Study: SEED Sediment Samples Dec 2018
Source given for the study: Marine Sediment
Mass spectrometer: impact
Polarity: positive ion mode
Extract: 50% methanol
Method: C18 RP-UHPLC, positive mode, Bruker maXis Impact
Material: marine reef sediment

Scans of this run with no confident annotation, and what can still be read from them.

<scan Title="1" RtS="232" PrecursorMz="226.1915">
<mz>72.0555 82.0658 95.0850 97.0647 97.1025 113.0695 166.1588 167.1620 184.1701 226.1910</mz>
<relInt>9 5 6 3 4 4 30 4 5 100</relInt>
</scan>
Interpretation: Fragments with one fitting formula: 166.1588 C11H20N+, 97.0647 C6H9O+, 95.0850 C7H11+, 72.0555 C2H6N3+. Ranked ion formulas (unconfirmed): C12H24N3O+, score 0.17.

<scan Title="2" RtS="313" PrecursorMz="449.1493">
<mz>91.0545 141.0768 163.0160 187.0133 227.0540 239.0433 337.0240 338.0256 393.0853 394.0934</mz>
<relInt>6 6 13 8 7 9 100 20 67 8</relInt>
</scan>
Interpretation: Ion formula probably C19H31O8P2+. A better scan would help confirm this.
Assigned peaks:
393.0853: C15H23O8P2+ (loss of C4H8)
337.0240: C11H15O8P2+
239.0433: C4H17O7P2+
163.0160: C5H8O4P+
91.0545: C7H7+
Chance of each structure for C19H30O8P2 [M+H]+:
CC(C)(C)c1ccc(OP2(=O)OCC3(COP(=O)(O)OC3)CO2)c(C(C)(C)C)c1: 0.32
other: 0.68

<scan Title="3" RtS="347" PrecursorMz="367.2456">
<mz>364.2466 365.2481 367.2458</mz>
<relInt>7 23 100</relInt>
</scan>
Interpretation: Composition C19H36NaO5+; not identified further. This ion alone may not settle the call.

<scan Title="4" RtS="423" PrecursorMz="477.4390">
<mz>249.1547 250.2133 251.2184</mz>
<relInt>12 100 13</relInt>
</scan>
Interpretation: Likely formula C14H29NO ([2M+Na]+, ion C28H58N2NaO2+). Class: Fatty Acyls. This ion alone may not settle the call.
Assigned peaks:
250.2133: C14H29NNaO+
